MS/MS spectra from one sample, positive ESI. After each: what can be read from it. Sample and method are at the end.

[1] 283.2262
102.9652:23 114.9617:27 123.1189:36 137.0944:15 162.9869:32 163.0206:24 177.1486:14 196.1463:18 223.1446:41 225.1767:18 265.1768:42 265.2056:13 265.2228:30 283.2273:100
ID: No annotation. Elutes at 0.7 min.

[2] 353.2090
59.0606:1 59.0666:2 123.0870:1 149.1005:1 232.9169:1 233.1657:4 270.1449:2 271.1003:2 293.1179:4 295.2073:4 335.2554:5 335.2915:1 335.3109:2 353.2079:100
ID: By mass alone: 59.0606 C2H7N2+. Elutes at 0.8 min.

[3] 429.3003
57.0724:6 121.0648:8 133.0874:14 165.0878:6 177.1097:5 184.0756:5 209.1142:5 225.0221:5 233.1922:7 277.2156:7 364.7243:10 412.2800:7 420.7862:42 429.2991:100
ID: Unassigned. Elutes at 0.9 min.

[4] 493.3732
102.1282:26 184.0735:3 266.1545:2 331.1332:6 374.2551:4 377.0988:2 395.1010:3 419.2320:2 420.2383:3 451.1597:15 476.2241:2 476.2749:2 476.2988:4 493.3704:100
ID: By mass alone: 102.1282 C6H16N+. Elutes at 0.8 min.

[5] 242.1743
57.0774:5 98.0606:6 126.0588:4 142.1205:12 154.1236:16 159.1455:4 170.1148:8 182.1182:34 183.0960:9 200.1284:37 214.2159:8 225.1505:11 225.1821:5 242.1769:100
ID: Likely formula C13H23NO3 ([M+H]+, ion C13H24NO3+). Elutes at 0.6 min.
Peak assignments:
  98.0606 = C5H8NO+
  154.1236 = C9H16NO+
  182.1182 = C10H16NO2+
  200.1284 = C10H18NO3+
  242.1769 = C13H24NO3+ (precursor)

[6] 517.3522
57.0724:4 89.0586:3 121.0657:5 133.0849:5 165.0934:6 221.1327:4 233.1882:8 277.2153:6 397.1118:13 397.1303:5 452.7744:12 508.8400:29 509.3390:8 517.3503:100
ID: By mass alone: 121.0657 C8H9O+, 89.0586 C4H9O2+. Elutes at 0.9 min.

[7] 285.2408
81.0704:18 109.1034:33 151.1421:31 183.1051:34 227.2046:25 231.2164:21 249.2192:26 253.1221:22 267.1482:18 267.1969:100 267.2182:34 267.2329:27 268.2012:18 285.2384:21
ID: Tentative composition C17H33O3+. Elutes at 0.7 min.

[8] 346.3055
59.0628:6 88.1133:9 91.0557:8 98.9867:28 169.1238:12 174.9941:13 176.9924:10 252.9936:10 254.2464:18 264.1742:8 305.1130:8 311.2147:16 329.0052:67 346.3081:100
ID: Likely formula C23H40NO ([M]+, ion C23H40NO+). Elutes at 0.7 min.

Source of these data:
Sample origin: Mus musculus
Material: kidney
Health: diabetic
Genotype: db/db
Enos background: +/+
Title: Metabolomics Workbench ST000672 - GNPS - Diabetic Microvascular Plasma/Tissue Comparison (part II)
